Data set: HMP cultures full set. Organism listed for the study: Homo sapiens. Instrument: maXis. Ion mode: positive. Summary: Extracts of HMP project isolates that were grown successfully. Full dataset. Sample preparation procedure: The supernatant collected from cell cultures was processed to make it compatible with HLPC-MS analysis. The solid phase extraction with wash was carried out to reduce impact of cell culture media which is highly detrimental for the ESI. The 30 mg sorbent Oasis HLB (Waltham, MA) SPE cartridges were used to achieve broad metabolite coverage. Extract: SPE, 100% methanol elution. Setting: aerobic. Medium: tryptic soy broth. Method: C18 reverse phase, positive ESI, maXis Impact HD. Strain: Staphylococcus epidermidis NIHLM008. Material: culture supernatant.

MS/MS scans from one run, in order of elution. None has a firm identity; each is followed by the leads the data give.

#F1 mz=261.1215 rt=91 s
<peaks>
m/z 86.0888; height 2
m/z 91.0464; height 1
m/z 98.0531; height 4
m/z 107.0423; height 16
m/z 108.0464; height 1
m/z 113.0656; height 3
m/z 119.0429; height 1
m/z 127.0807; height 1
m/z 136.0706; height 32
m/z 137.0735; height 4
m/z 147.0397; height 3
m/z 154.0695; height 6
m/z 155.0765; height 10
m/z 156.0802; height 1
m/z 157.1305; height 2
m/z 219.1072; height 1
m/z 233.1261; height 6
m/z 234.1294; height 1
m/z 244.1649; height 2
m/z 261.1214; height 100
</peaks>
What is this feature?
Ion formula probably C14H17N2O3+. This scan alone may not settle the call.

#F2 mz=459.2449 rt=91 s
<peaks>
m/z 84.0353; height 4
m/z 84.0728; height 7
m/z 86.0892; height 14
m/z 107.0408; height 6
m/z 110.0665; height 11
m/z 116.0653; height 7
m/z 120.0715; height 3
m/z 129.0959; height 6
m/z 136.0714; height 9; ann C3H10N3O3+
m/z 154.0698; height 3
m/z 155.0772; height 4
m/z 176.1159; height 4
m/z 197.1249; height 20; ann C5H17N4O4+
m/z 197.1609; height 4
m/z 198.1305; height 7
m/z 199.1054; height 4
m/z 203.1002; height 10
m/z 204.1040; height 3
m/z 215.1350; height 10
m/z 217.1161; height 85; ann C9H17N2O4+
m/z 218.1220; height 6
m/z 243.1313; height 6
m/z 244.1252; height 4
m/z 245.1117; height 6; ann C10H17N2O5+
m/z 261.1215; height 64
m/z 262.1247; height 15
m/z 289.1538; height 2
m/z 327.1163; height 7; ann C14H19N2O7+
m/z 341.2574; height 4
m/z 360.6873; height 100
m/z 361.1881; height 41; ann C18H25N4O4+
m/z 361.6912; height 10
m/z 373.1371; height 4
m/z 456.2736; height 2
m/z 457.2798; height 2
m/z 457.3250; height 3
</peaks>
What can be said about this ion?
Ion C20H35N4O8+, likely [M+H]+ of C20H34N4O8; structure open. This scan alone may not settle the call. Confidence 0.86.
Possible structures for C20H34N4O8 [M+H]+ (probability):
- CCC(C)C(NC(=O)C(N)CCC(=O)O)C(=O)N1CCCC1C(=O)NC(C(=O)O)C(C)O (in silico) (0.13)
- CC(C)CC(NC(=O)C(N)CCC(=O)O)C(=O)N1CCCC1C(=O)NC(C(=O)O)C(C)O (in silico) (0.03)
- something else (0.84)

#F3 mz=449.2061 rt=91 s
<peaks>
m/z 84.0371; height 9
m/z 86.0882; height 9
m/z 98.0525; height 9
m/z 104.0463; height 84
m/z 106.0409; height 8
m/z 112.0699; height 15
m/z 113.0677; height 5
m/z 116.0638; height 64
m/z 117.0661; height 5
m/z 129.0950; height 9
m/z 130.0801; height 73
m/z 131.0839; height 7
m/z 139.0796; height 9
m/z 141.0619; height 13
m/z 155.1118; height 5
m/z 157.0944; height 30
m/z 160.0715; height 5; ann C5H10N3O3+
m/z 175.1054; height 44
m/z 185.0888; height 70
m/z 186.0944; height 7
m/z 187.1399; height 7
m/z 203.0998; height 55
m/z 205.0972; height 8; ann C11H13N2O2+
m/z 233.1116; height 17
m/z 247.1096; height 100; ann C10H19N2O3S+
m/z 248.1117; height 11
m/z 261.1290; height 8; ann C16H21OS+
m/z 272.1019; height 9
m/z 288.1371; height 5; ann C12H22N3O3S+
m/z 289.1220; height 6; ann C12H21N2O4S+
m/z 300.1225; height 5
m/z 316.1317; height 73; ann C13H22N3O4S+
m/z 334.1371; height 14; ann C16H20N3O5+
m/z 337.1458; height 6
m/z 360.6901; height 5
m/z 432.1998; height 6
</peaks>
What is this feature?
Ion formula probably C18H33N4O7S+. This scan alone may not settle the call. Confidence 0.73.
Possible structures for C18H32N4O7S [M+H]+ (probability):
- CSCCC(NC(=O)C(NC(=O)C(N)C(C)O)C(C)O)C(=O)N1CCCC1C(=O)O (0.24)
- something else (0.76)

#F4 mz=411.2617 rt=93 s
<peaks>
m/z 84.0360; height 2
m/z 86.0898; height 2
m/z 110.0661; height 1
m/z 116.0651; height 11
m/z 122.0917; height 1
m/z 129.0959; height 1
m/z 130.0596; height 1
m/z 171.1455; height 6
m/z 183.1494; height 2
m/z 187.1084; height 1
m/z 197.1244; height 1
m/z 199.1417; height 4
m/z 211.1417; height 1
m/z 213.1214; height 100; ann C10H17N2O3+
m/z 214.1235; height 11
m/z 215.1289; height 1
m/z 229.1536; height 1
m/z 239.1068; height 1
m/z 316.1906; height 3
</peaks>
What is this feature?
[M+H]+ of C20H34N4O5; probably CC(C)C(N)C(=O)NC(C(=O)N1CCCC1C(=O)N1CCCC1C(=O)O)C(C)C or a near isomer. Confidence 0.78.
Possible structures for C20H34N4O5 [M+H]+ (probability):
- CC(C)C(N)C(=O)NC(C(=O)N1CCCC1C(=O)N1CCCC1C(=O)O)C(C)C (0.78)
- something else (0.22)

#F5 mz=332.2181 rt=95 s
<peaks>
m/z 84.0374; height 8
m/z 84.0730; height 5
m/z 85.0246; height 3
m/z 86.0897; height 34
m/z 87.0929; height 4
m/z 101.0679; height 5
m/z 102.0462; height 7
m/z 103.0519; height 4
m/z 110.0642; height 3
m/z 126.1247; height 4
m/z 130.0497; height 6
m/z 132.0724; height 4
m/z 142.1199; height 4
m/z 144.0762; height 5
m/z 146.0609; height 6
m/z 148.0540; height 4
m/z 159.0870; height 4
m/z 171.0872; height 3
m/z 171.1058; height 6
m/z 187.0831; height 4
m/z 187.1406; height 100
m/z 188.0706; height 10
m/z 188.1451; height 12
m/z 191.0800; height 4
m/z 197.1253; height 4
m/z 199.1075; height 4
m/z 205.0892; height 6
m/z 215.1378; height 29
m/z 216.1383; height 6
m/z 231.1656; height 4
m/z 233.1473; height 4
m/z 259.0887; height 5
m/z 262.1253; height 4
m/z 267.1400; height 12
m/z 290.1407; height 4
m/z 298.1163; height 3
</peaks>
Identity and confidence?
Ion C15H30N3O5+, likely [M+H]+ of C15H29N3O5; structure open.

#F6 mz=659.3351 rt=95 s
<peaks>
m/z 86.0882; height 8
m/z 87.0494; height 4
m/z 129.0962; height 12
m/z 132.0703; height 9
m/z 157.0934; height 5
m/z 171.1095; height 8
m/z 184.0664; height 4
m/z 209.0536; height 5
m/z 210.0473; height 3
m/z 226.0882; height 5
m/z 241.0810; height 3
m/z 243.1063; height 13
m/z 258.1075; height 11
m/z 259.0909; height 6
m/z 264.1003; height 3
m/z 271.1396; height 5
m/z 276.1191; height 5
m/z 292.0907; height 3; ann C13H14N3O5+
m/z 296.0866; height 4
m/z 314.0978; height 8
m/z 338.0969; height 5
m/z 355.1265; height 7
m/z 356.1044; height 5
m/z 373.1353; height 4; ann C14H21N4O8+
m/z 384.2271; height 5; ann C22H30N3O3+
m/z 385.2164; height 4
m/z 390.1643; height 14; ann C19H24N3O6+
m/z 391.1640; height 4; ann C11H27N4O11+
m/z 399.1977; height 3
m/z 489.2252; height 3
m/z 495.2607; height 8
m/z 512.2834; height 10
m/z 513.2877; height 4
m/z 642.3116; height 9; ann C27H44N7O11+
m/z 643.3274; height 4
m/z 659.3336; height 100; ann precursor
</peaks>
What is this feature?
Ion C27H47N8O11+, likely [M+H]+ of C27H46N8O11; structure open. This scan alone may not settle the call. Confidence 0.86.

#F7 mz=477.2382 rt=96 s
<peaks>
m/z 84.0372; height 2
m/z 86.0885; height 5
m/z 102.0487; height 2
m/z 110.0647; height 3
m/z 113.0642; height 2
m/z 120.0767; height 2
m/z 124.0360; height 4
m/z 141.0638; height 2
m/z 150.0496; height 8; ann C3H8N3O4+
m/z 151.0585; height 8
m/z 155.0745; height 2
m/z 157.0945; height 14
m/z 158.1150; height 2
m/z 167.0791; height 3
m/z 168.0611; height 13; ann C3H10N3O5+
m/z 187.0667; height 3
m/z 188.0359; height 3
m/z 201.1222; height 3
m/z 214.0508; height 19
m/z 217.0460; height 2
m/z 217.1200; height 3
m/z 229.1525; height 100; ann C11H21N2O3+
m/z 230.1125; height 4
m/z 230.1563; height 14
m/z 243.1400; height 2
m/z 244.0893; height 2
m/z 247.1335; height 2
m/z 249.0874; height 29; ann C12H13N2O4+
m/z 250.0910; height 7
m/z 251.0887; height 3
m/z 357.1768; height 4
m/z 358.1732; height 2
m/z 413.2434; height 5
m/z 474.2610; height 3
m/z 475.2470; height 2
m/z 477.2372; height 5; ann precursor
</peaks>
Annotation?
Ion C20H37N4O7S+, likely [M+H]+ of C20H36N4O7S; structure open. Class: Polypeptides. Confidence 0.89.
Possible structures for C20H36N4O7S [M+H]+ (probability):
- CCC(C)C(NC(=O)C1CCCN1C(=O)C(CCS(C)=O)NC(=O)C(N)C(C)O)C(=O)O (in silico) (0.08)
- CC(C)CC(NC(=O)C1CCCN1C(=O)C(CCS(C)=O)NC(=O)C(N)C(C)O)C(=O)O (in silico) (0.03)
- something else (0.89)

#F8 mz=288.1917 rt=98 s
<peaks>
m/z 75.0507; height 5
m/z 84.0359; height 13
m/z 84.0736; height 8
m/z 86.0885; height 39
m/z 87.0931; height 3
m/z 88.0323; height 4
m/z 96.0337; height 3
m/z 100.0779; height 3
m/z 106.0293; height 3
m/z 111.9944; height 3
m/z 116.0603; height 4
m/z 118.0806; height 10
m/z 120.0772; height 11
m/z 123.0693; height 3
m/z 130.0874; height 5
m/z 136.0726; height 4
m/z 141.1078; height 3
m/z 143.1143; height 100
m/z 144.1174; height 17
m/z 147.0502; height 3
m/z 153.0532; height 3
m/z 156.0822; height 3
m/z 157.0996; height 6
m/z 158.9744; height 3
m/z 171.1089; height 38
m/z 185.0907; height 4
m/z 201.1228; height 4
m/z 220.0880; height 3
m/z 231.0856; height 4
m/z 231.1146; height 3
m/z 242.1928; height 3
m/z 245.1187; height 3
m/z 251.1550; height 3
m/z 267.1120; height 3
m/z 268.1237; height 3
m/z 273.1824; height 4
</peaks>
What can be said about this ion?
Ion C13H26N3O4+, likely [M+H]+ of C13H25N3O4; structure open. Much of the strong signal is not assigned to this ion.

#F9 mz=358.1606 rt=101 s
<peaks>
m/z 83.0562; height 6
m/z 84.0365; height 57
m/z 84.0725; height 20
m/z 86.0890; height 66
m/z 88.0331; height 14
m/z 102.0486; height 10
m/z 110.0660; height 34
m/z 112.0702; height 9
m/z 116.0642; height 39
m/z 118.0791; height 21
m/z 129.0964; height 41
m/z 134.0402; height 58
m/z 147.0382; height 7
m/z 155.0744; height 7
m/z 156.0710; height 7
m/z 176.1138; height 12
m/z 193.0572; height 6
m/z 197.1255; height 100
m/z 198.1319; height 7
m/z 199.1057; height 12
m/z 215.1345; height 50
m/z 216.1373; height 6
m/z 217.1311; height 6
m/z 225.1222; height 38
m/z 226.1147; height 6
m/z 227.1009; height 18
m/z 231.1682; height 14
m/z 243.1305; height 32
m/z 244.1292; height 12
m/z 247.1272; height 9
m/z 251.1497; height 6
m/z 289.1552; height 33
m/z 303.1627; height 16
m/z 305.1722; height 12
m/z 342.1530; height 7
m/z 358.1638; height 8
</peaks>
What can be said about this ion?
Ion formula probably C15H24N3O7+. The call may need more than this one scan. Much of the strong signal is not assigned to this ion.

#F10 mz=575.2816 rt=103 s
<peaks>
m/z 86.0887; height 9
m/z 87.0494; height 6
m/z 98.0511; height 6
m/z 102.0473; height 9; ann C8H6+•
m/z 103.0487; height 7
m/z 110.0636; height 7
m/z 120.0758; height 29; ann C3H10N3O2+
m/z 126.0490; height 14
m/z 147.0685; height 6; ann C9H9NO+•
m/z 187.1058; height 7
m/z 198.1177; height 11
m/z 201.1221; height 6; ann C9H17N2O3+
m/z 201.1398; height 6
m/z 215.1413; height 5
m/z 216.0957; height 6
m/z 217.0812; height 10
m/z 217.1317; height 32
m/z 226.1151; height 19
m/z 234.1080; height 8; ann C8H16N3O5+
m/z 235.0797; height 6; ann C9H15O7+
m/z 244.1276; height 41; ann C10H18N3O4+
m/z 245.1307; height 37; ann C19H17+
m/z 246.1269; height 6; ann C18H16N+
m/z 249.0942; height 6; ann C6H13N6O5+
m/z 274.0917; height 22
m/z 292.0994; height 11
m/z 312.1534; height 7; ann C14H22N3O5+
m/z 331.1622; height 35
m/z 332.1621; height 9
m/z 344.1398; height 5
m/z 428.2166; height 40; ann C23H30N3O5+
m/z 429.2204; height 8
m/z 470.2410; height 10; ann C24H32N5O5+
m/z 512.1504; height 5
m/z 573.2604; height 7
m/z 575.2829; height 100; ann precursor
</peaks>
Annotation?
[M+H]+ of C27H38N6O8; probably NC(=O)CCC(NC(=O)C1CCCN1C(=O)C1CCCN1C(=O)C(N)Cc1ccccc1)C(=O)NC(CO)C(=O)O or a near isomer. Class: Polypeptides. Confidence 0.70.
Possible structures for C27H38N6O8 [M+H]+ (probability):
- NC(=O)CCC(NC(=O)C1CCCN1C(=O)C1CCCN1C(=O)C(N)Cc1ccccc1)C(=O)NC(CO)C(=O)O (0.70)
- something else (0.30)

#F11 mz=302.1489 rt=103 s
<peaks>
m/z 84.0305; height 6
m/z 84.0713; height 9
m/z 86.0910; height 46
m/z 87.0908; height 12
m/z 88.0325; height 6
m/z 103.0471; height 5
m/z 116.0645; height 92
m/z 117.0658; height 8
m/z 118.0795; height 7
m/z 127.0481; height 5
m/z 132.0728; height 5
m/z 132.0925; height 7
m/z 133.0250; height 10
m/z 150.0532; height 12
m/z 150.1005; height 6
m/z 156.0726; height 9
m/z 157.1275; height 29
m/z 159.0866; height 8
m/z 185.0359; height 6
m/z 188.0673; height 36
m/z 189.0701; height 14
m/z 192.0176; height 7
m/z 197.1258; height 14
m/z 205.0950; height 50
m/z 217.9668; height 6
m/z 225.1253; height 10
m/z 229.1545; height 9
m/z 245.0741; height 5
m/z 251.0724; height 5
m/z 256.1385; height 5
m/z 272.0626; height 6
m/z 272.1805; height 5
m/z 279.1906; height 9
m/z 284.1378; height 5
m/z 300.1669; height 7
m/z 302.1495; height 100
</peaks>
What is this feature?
Ion formula probably C16H20N3O3+. Much of the strong signal is not assigned to this ion.

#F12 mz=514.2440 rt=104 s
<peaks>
m/z 86.0884; height 5
m/z 87.0924; height 3; ann C4H11N2+
m/z 115.0817; height 3
m/z 116.0621; height 3; ann C9H8+•
m/z 127.0830; height 3
m/z 130.0490; height 3; ann C5H8NO3+
m/z 136.0636; height 5
m/z 140.0766; height 9
m/z 147.0776; height 2; ann C8H9N3+•
m/z 156.0674; height 3; ann C10H8N2+•
m/z 158.0876; height 3
m/z 167.0777; height 16
m/z 170.0583; height 3
m/z 175.1184; height 5; ann C6H15N4O2+
m/z 185.0937; height 4; ann C11H11N3+•
m/z 201.1216; height 4
m/z 203.0983; height 3
m/z 224.0840; height 3; ann C10H14N3OS+
m/z 228.0958; height 3
m/z 230.1484; height 3; ann C10H20N3O3+
m/z 231.1049; height 3
m/z 236.0941; height 3
m/z 247.0334; height 3
m/z 255.1373; height 6
m/z 262.0937; height 3
m/z 281.1071; height 3
m/z 286.1801; height 3
m/z 302.1325; height 5
m/z 303.1408; height 3
m/z 328.1328; height 3; ann C14H22N3O4S+
m/z 336.1305; height 4
m/z 344.1800; height 7
m/z 360.6907; height 6
m/z 361.6888; height 3
m/z 375.8890; height 2
m/z 514.2429; height 100; ann precursor
</peaks>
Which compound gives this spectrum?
Ion C21H36N7O6S+, likely [M+H]+ of C21H35N7O6S; structure open. This scan alone may not settle the call. Confidence 0.77.

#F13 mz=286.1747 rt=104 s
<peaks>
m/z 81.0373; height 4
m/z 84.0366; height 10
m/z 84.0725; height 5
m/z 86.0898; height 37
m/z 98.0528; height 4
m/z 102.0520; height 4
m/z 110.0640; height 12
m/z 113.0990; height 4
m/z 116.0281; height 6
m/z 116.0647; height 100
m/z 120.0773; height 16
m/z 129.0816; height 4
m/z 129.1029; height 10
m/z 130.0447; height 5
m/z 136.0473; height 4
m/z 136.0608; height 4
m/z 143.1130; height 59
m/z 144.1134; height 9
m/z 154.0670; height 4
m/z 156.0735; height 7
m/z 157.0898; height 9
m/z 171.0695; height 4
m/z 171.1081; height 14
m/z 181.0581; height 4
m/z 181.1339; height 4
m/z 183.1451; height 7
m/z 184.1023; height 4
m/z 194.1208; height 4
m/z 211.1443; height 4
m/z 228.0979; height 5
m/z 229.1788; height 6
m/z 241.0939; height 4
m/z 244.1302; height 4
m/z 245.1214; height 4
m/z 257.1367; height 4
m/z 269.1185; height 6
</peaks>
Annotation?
Ion formula probably C13H24N3O4+. This scan alone may not settle the call. Much of the strong signal is not assigned to this ion.

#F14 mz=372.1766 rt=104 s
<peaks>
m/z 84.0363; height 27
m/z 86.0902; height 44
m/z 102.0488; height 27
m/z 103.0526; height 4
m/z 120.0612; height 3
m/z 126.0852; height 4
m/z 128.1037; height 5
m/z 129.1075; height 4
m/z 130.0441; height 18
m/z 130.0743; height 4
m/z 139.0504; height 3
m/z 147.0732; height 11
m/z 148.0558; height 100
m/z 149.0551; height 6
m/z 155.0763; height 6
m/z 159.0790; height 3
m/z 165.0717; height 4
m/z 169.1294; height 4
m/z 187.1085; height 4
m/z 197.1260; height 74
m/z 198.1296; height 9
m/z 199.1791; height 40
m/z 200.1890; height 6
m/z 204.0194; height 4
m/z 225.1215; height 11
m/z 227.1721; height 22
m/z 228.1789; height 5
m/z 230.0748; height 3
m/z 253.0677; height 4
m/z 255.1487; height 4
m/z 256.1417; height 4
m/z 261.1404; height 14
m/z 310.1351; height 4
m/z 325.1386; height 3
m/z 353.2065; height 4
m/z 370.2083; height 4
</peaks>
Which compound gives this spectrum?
Ion formula probably C16H26N3O7+. Much of the strong signal is not assigned to this ion.

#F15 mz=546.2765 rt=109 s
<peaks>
m/z 86.0887; height 76
m/z 87.0894; height 4
m/z 102.0482; height 6
m/z 124.0321; height 3
m/z 130.0451; height 4
m/z 141.0621; height 10
m/z 147.0715; height 5
m/z 148.0568; height 11
m/z 159.0718; height 23
m/z 170.0441; height 3
m/z 173.1199; height 3
m/z 185.1603; height 7
m/z 187.0676; height 25
m/z 199.0665; height 3
m/z 213.1570; height 12
m/z 226.1154; height 4
m/z 229.1162; height 4
m/z 229.1507; height 3
m/z 244.1268; height 11; ann C10H18N3O4+
m/z 247.1265; height 55
m/z 248.1371; height 3
m/z 272.1574; height 15; ann C7H22N5O6+
m/z 300.1551; height 100; ann C13H22N3O5+
m/z 301.1618; height 9
m/z 302.1851; height 3
m/z 354.2149; height 4
m/z 360.2186; height 5; ann C21H30NO4+
m/z 361.2121; height 3
m/z 371.2303; height 12
m/z 399.2255; height 45
m/z 400.2231; height 12; ann C22H30N3O4+
m/z 401.2298; height 3
m/z 528.2741; height 4
m/z 543.2856; height 4
m/z 544.2729; height 5
m/z 546.2793; height 9
</peaks>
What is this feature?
Ion C23H40N5O10+, likely [M+H]+ of C23H39N5O10; structure open. This scan alone may not settle the call. Confidence 0.90.

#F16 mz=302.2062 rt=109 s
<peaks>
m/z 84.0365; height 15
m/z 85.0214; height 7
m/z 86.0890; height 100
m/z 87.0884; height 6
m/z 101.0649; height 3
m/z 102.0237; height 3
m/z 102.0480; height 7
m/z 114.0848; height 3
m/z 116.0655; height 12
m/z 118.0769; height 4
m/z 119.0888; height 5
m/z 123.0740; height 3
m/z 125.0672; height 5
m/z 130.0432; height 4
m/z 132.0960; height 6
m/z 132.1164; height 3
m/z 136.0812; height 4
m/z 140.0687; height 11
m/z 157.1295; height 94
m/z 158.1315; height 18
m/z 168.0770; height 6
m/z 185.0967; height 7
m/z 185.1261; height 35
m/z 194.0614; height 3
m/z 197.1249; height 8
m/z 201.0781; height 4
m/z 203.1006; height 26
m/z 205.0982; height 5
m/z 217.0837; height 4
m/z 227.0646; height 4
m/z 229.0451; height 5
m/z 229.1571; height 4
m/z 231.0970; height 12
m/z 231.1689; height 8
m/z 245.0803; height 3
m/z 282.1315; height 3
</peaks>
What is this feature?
Ion C14H28N3O4+, likely [M+H]+ of C14H27N3O4; structure open. Much of the strong signal is not assigned to this ion.
